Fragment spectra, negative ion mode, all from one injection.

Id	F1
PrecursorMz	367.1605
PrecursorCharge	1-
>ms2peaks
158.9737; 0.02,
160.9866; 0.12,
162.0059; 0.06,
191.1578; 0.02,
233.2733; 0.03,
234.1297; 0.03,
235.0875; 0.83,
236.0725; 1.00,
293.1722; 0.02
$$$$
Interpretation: Composition C15H27O10-; not identified further. A better scan would help confirm this. Some main peaks are unassigned, so the spectrum may be mixed. Eluted at 2045 s. Energy setting: 35.

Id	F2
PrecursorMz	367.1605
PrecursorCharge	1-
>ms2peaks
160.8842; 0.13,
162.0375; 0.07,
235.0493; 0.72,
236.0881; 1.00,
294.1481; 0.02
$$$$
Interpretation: Composition C15H27O10-; not identified further. A better scan would help confirm this. Eluted at 2046 s. Energy setting: 35.

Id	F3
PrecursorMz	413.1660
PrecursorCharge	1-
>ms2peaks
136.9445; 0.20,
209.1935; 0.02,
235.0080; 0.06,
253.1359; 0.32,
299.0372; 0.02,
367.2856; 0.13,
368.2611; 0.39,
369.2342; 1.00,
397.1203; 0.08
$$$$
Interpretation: Ion formula probably C16H29O12-. Another ion of the same compound would help confirm this. Some main peaks are unassigned, so the spectrum may be mixed. Eluted at 2052 s. Energy setting: 35.

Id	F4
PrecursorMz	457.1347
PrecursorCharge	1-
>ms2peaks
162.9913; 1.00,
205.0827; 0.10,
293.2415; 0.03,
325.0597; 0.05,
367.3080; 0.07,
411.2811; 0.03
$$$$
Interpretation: Candidate ion formulas, none certain: C14H26N4O11P-, score 0.11. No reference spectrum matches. Eluted at 2052 s. Energy setting: 35.

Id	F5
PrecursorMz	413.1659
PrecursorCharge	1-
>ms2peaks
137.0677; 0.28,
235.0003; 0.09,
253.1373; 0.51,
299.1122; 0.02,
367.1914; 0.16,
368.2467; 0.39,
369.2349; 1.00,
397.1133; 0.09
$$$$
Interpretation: Ion formula probably C16H29O12-. Another ion of the same compound would help confirm this. Some main peaks are unassigned, so the spectrum may be mixed. Eluted at 2053 s. Energy setting: 35.

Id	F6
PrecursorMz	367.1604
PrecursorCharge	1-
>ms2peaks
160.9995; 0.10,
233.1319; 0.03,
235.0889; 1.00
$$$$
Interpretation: Candidate ion formulas, none certain: C19H25ClFN2O2-, score 0.76. The first would be C19H26ClFN2O2 as [M-H]-. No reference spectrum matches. Eluted at 2064 s. Energy setting: 35.

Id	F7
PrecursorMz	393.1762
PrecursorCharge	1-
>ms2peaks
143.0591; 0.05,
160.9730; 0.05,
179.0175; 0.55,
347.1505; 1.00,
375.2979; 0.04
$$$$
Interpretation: Composition C17H29O10-; not identified further. A better scan would help confirm this. Some main peaks are unassigned, so the spectrum may be mixed. Eluted at 2065 s. Energy setting: 35.

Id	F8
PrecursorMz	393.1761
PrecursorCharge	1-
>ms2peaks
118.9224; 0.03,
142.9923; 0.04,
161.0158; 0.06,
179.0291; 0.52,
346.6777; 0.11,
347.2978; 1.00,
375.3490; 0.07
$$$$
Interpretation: Composition C17H29O10-; not identified further. A better scan would help confirm this. Some main peaks are unassigned, so the spectrum may be mixed. Eluted at 2067 s. Energy setting: 35.

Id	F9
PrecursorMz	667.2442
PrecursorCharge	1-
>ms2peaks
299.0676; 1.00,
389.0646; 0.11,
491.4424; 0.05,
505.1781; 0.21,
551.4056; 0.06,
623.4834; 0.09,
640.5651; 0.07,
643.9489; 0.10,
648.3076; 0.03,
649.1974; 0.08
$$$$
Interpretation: Candidate ion formulas, none certain: C32H45O11P2-, score 0.13. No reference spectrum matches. Eluted at 2068 s. Energy setting: 35.

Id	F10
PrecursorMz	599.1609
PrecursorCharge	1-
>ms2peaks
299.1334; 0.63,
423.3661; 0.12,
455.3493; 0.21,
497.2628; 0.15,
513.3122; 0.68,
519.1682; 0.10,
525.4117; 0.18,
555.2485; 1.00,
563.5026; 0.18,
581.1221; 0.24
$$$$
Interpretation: Ion formula probably C26H31O16-. Some main peaks are unassigned, so the spectrum may be mixed. Eluted at 2072 s. Energy setting: 35.

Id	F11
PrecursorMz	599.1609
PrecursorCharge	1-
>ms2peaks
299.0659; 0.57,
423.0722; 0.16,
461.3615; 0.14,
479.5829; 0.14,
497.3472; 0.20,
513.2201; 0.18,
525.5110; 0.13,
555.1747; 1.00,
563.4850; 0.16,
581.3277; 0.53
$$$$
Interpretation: Ion formula probably C26H31O16-. Some main peaks are unassigned, so the spectrum may be mixed. Eluted at 2074 s. Energy setting: 35.

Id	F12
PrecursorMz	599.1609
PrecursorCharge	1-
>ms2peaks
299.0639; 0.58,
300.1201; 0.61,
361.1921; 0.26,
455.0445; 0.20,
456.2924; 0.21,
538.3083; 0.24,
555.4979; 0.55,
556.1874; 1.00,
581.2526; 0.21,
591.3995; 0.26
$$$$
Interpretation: Ion formula probably C26H31O16-. A better scan would help confirm this. Some main peaks are unassigned, so the spectrum may be mixed. Eluted at 2075 s. Energy setting: 35.

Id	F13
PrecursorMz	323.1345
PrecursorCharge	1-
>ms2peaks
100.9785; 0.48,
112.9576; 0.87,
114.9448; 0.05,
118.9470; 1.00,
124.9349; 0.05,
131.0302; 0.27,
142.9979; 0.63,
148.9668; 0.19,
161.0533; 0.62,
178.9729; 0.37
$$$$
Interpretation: Composition C13H23O9-; not identified further. A better scan would help confirm this. Some main peaks are unassigned, so the spectrum may be mixed. Eluted at 2077 s. Energy setting: 35.

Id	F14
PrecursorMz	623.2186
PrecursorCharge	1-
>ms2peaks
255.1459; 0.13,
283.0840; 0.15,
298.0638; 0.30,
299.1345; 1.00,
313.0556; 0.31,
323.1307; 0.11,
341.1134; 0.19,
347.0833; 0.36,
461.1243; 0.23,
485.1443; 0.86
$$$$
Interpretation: Candidate ion formulas, none certain: C20H40N4O16P-, score 0.46. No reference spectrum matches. Eluted at 2077 s. Energy setting: 35.

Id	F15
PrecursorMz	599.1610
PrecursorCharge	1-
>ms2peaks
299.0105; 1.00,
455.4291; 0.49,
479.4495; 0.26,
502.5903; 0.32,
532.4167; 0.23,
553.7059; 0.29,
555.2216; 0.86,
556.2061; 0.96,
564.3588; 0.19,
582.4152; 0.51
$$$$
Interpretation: Ion formula probably C26H31O16-. Some main peaks are unassigned, so the spectrum may be mixed. Eluted at 2077 s. Energy setting: 35.

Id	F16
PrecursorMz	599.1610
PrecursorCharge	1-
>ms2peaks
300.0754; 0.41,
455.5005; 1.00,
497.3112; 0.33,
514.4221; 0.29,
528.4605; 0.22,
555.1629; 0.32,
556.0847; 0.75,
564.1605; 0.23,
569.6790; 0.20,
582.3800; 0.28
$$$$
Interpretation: Ion formula probably C26H31O16-. Some main peaks are unassigned, so the spectrum may be mixed. Eluted at 2080 s. Energy setting: 35.

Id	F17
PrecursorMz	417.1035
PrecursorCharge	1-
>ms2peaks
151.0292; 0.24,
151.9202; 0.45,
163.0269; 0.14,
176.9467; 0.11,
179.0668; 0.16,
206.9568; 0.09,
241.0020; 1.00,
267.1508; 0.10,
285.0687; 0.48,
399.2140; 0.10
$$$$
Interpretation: Composition C17H21O12-; not identified further. A better scan would help confirm this. Some main peaks are unassigned, so the spectrum may be mixed. Eluted at 2082 s. Energy setting: 35.

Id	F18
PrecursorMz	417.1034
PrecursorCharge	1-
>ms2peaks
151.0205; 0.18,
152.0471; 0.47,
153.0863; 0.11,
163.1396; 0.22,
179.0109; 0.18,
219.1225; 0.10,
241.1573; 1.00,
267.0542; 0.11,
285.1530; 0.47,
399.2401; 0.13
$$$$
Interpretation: Composition C17H21O12-; not identified further. A better scan would help confirm this. Some main peaks are unassigned, so the spectrum may be mixed. Eluted at 2083 s. Energy setting: 35.

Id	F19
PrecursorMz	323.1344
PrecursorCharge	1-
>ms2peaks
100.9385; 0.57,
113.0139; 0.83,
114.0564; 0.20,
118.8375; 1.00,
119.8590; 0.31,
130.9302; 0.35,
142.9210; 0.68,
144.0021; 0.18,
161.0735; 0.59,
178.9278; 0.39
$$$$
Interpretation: Composition C13H23O9-; not identified further. A better scan would help confirm this. Some main peaks are unassigned, so the spectrum may be mixed. Eluted at 2084 s. Energy setting: 35.

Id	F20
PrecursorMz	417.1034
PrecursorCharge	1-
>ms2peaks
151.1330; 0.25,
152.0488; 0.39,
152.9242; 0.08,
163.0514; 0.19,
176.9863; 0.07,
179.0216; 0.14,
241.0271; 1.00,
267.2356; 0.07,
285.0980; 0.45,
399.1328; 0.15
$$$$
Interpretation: Composition C17H21O12-; not identified further. A better scan would help confirm this. Some main peaks are unassigned, so the spectrum may be mixed. Eluted at 2085 s. Energy setting: 35.

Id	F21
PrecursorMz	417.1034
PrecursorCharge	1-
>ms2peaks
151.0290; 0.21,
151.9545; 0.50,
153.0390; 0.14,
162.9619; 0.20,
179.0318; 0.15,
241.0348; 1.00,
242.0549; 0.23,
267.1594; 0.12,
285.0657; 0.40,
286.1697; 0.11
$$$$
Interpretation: Composition C17H21O12-; not identified further. A better scan would help confirm this. Some main peaks are unassigned, so the spectrum may be mixed. Eluted at 2085 s. Energy setting: 35.

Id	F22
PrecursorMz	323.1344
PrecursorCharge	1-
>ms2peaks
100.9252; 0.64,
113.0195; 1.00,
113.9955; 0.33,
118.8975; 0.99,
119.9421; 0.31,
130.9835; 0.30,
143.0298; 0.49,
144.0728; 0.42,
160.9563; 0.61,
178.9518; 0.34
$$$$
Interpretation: Composition C13H23O9-; not identified further. A better scan would help confirm this. Some main peaks are unassigned, so the spectrum may be mixed. Eluted at 2086 s. Energy setting: 35.

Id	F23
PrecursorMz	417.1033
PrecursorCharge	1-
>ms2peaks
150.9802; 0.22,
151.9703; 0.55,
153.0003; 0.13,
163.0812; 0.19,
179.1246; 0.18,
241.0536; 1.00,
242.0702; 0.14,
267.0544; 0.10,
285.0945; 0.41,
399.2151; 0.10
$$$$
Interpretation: Composition C17H21O12-; not identified further. A better scan would help confirm this. Some main peaks are unassigned, so the spectrum may be mixed. Eluted at 2087 s. Energy setting: 35.

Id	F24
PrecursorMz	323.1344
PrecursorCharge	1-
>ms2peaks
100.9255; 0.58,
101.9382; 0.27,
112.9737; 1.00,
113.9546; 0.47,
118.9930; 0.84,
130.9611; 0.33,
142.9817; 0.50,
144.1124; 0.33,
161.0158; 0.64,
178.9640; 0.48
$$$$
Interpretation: Composition C13H23O9-; not identified further. A better scan would help confirm this. Some main peaks are unassigned, so the spectrum may be mixed. Eluted at 2087 s. Energy setting: 35.

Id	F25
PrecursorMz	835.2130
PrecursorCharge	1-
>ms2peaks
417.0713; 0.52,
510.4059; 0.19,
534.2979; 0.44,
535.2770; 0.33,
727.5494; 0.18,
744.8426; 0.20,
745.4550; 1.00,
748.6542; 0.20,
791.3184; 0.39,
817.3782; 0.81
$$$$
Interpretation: Composition C34H43O24-; not identified further. Another ion of the same compound would help confirm this. Some main peaks are unassigned, so the spectrum may be mixed. Eluted at 2089 s. Energy setting: 35.

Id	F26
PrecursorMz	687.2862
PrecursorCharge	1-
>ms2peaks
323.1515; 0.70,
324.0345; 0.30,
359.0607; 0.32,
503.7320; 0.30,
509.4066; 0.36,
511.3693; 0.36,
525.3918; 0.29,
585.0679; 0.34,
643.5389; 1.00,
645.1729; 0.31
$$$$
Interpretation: Ion formula probably C32H47O16-. Some main peaks are unassigned, so the spectrum may be mixed. Eluted at 2093 s. Energy setting: 35.

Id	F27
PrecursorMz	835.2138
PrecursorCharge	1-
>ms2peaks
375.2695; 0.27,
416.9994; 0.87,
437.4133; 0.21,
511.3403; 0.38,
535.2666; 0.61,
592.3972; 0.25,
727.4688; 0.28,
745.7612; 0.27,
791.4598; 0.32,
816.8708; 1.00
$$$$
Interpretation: Composition C34H43O24-; not identified further. Another ion of the same compound would help confirm this. Some main peaks are unassigned, so the spectrum may be mixed. Eluted at 2094 s. Energy setting: 35.

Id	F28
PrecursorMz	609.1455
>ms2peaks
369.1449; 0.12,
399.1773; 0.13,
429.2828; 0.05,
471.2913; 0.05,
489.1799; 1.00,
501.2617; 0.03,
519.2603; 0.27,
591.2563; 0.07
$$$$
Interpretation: Composition C27H29O16-; not identified further. A better scan would help confirm this. Eluted at 2096 s. Energy setting: 35.

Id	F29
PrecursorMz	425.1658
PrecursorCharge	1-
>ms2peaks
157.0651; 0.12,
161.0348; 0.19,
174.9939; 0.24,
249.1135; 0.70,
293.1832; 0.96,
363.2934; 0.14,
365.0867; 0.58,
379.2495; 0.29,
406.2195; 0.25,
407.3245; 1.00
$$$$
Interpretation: Ion formula probably C17H29O12-. A better scan would help confirm this. Some main peaks are unassigned, so the spectrum may be mixed. Eluted at 2102 s. Energy setting: 35.

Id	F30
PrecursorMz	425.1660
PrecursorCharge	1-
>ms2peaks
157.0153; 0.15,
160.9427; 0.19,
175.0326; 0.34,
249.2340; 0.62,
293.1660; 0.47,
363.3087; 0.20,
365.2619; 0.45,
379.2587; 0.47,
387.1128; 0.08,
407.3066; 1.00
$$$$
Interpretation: Ion formula probably C17H29O12-. A better scan would help confirm this. Some main peaks are unassigned, so the spectrum may be mixed. Eluted at 2104 s. Energy setting: 35.

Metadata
Listed for the study as a whole: Petroselinum crispum, blank sample
Instrument: LTQ-FT (Thermo Fisher Scientific)
Sample: tissue: shoot; organism: Petroselinum crispum; treatment: cultivation shelf grown, 15N labeled; cultivar: Paramount
Dataset: LC-MS analysis of parsley
Repository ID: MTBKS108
